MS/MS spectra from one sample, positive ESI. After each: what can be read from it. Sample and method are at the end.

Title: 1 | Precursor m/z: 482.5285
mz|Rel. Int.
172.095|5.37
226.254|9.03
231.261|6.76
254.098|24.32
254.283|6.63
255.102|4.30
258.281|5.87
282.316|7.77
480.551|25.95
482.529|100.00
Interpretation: Tentative composition C32H68NO+. It comes off at 11.2 min.

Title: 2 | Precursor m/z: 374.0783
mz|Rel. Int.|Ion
224.040|39.97|C13H8N2S+•
225.043|6.99|
226.036|7.07|
251.074|5.07|
257.020|28.20|C13H9N2S2+
258.024|5.35|
259.014|6.14|
317.175|5.85|
355.213|7.14|
374.077|100.00|C21H16N3S2+ precursor
Interpretation: Likely formula C21H15N3S2 ([M+H]+, ion C21H16N3S2+). It comes off at 7.6 min.

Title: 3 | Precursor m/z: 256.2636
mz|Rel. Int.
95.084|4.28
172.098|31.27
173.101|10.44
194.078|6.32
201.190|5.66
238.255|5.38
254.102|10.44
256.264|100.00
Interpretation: Tentative composition C16H34NO+. It comes off at 9.2 min.

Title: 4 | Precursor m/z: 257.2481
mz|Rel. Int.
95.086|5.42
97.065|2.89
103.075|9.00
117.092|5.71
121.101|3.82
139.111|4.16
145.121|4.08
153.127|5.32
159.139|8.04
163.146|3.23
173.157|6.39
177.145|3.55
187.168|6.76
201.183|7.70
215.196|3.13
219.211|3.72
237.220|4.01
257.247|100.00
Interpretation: Tentative composition C16H33O2+. It comes off at 8.7 min.

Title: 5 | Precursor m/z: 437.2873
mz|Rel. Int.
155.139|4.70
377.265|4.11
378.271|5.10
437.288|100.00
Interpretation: Tentative composition C23H42NaO6+. This ion alone may not settle the call. It comes off at 8.4 min.

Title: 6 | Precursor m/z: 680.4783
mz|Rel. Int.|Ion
327.075|3.53|
383.143|6.09|C22H24O4P+
439.202|33.45|C26H32O4P+
440.209|13.42|C26H33O4P+•
495.265|100.00|C30H40O4P+
496.270|29.37|
497.271|10.02|
551.328|28.64|C34H48O4P+
552.330|18.21|
607.391|19.34|C38H56O4P+
608.391|13.75|
609.390|3.00|
663.455|97.12|C42H64O4P+
664.355|2.16|
664.455|44.04|
664.529|5.06|
665.460|12.68|
666.461|6.19|
Interpretation: [M+NH4]+ of C42H63O4P, probably Tris(2,4-di-tert-butylphenyl)phosphate, CC(C)(C)c1ccc(OP(=O)(Oc2ccc(C(C)(C)C)cc2C(C)(C)C)Oc2ccc(C(C)(C)C)cc2C(C)(C)C)c(C(C)(C)C)c1. It comes off at 11.2 min.
Candidates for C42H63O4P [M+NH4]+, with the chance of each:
Tris(2,4-di-tert-butylphenyl)phosphate, CC(C)(C)c1ccc(OP(=O)(Oc2ccc(C(C)(C)C)cc2C(C)(C)C)Oc2ccc(C(C)(C)C)cc2C(C)(C)C)c(C(C)(C)C)c1 (0.84)
not listed (0.16)

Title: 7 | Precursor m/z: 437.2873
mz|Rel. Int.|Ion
377.269|11.77|C23H37O4+
378.270|3.70|
437.287|100.00|C23H42NaO6+ precursor
Interpretation: Tentative composition C23H42NaO6+. It comes off at 8.4 min.

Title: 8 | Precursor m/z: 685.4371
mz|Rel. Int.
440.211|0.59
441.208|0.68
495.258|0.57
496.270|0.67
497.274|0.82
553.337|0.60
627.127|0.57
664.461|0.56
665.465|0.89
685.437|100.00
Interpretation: Tentative composition C42H63NaO4P+. This ion alone may not settle the call. It comes off at 11.2 min.

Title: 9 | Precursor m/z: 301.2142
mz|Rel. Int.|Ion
119.086|2.17|C9H11+
133.098|3.27|
147.115|4.11|
161.133|2.30|C12H17+
173.136|3.51|
268.207|3.17|
285.224|4.44|
301.214|100.00|C18H30NaO2+ precursor
Interpretation: Tentative composition C18H30NaO2+. It comes off at 7.4 min.

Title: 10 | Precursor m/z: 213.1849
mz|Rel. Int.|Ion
95.084|5.99|
97.065|11.08|C6H9O+
97.101|13.09|C7H13+
107.087|10.32|
109.102|9.52|C8H13+
111.080|10.52|C7H11O+
111.118|7.71|C8H15+
121.101|26.03|
125.096|21.74|C8H13O+
135.117|35.77|C10H15+
136.117|5.90|
139.112|24.60|C9H15O+
153.127|7.99|C10H17O+
153.165|7.18|
177.164|100.00|C13H21+
178.166|13.94|
195.174|64.45|C13H23O+
196.176|8.23|
Interpretation: Likely delta-Tridecalactone, CCCCCCCCC1CCCC(=O)O1 or a close isomer (C13H24O2, [M+H]+). It comes off at 6.1 min.
Candidates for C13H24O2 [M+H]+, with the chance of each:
delta-Tridecalactone, CCCCCCCCC1CCCC(=O)O1 (0.45)
6-heptyl-5-methyloxan-2-one, CCCCCCCC1OC(=O)CCC1C (0.05)
8-hexyloxocan-2-one, CCCCCCC1CCCCCC(=O)O1 (0.03)
not listed (0.47)

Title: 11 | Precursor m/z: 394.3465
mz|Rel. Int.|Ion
134.096|21.46|C9H12N+
158.963|2.61|
251.172|2.61|
322.252|6.20|C23H32N+
323.262|3.89|C23H33N+•
394.347|100.00|C28H44N+ precursor
Interpretation: Likely formula C28H43N ([M+H]+, ion C28H44N+). It comes off at 11.0 min.
Candidates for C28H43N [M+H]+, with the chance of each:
DODPA, CC(C)(C)CC(C)(C)c1ccc(Nc2ccc(C(C)(C)CC(C)(C)C)cc2)cc1 (0.30)
CCCCCC(C)(C)c1ccc(Nc2ccc(C(C)(C)CCCCC)cc2)cc1 (0.15)
CCC(C)(C)C(C)(C)c1ccc(Nc2ccc(C(C)(C)C(C)(C)CC)cc2)cc1 (0.05)
CCCC(C)C(C)(C)c1ccc(Nc2ccc(C(C)(C)C(C)CCC)cc2)cc1 (0.03)
not listed (0.47)

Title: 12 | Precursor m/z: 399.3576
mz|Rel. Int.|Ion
239.237|2.34|
296.295|100.00|C19H38NO+
297.298|28.59|
298.301|3.43|
399.357|10.47|C23H47N2O3+ precursor
Interpretation: Likely pendecamaine, CCCCCCCCCCCCCCCC(=O)NCCC[N+](C)(C)CC(=O)[O-] or a close isomer (C23H46N2O3, [M+H]+). It comes off at 5.0 min.
Candidates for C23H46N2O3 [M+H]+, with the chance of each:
pendecamaine, CCCCCCCCCCCCCCCC(=O)NCCC[N+](C)(C)CC(=O)[O-] (0.80)
not listed (0.20)

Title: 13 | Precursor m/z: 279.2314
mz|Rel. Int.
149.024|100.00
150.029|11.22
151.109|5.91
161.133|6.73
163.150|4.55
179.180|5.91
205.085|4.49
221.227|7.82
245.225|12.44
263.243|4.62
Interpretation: Tentative composition C18H31O2+. This scan alone may not settle the call. Some main peaks are unassigned, so the spectrum may be mixed. It comes off at 6.2 min.

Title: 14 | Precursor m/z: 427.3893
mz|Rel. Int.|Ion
289.146|8.49|
307.157|4.77|
324.327|100.00|C21H42NO+
325.331|20.32|
367.158|7.75|
427.385|25.17|C25H51N2O3+ precursor
Interpretation: Likely formula C25H50N2O3 ([M+H]+, ion C25H51N2O3+). It comes off at 6.4 min.
Candidates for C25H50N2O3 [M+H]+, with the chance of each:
carboxymethyl-dimethyl-[3-(octadecanoylamino)propyl]azanium, CCCCCCCCCCCCCCCCCC(=O)NCCC[N+](C)(C)CC(=O)[O-] (0.45)
CC(C)CCCCCCCCCCCCCCC(=O)NCCC[N+](C)(C)CC(=O)[O-] (0.04)
not listed (0.51)

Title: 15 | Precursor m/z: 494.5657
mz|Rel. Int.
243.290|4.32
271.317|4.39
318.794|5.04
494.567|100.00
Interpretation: Tentative composition C34H72N+. It comes off at 10.1 min.

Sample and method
Species: Cyanobacteria
Instrument: maXis
Title: Cyanobacteria Plate 32 33 34
Repository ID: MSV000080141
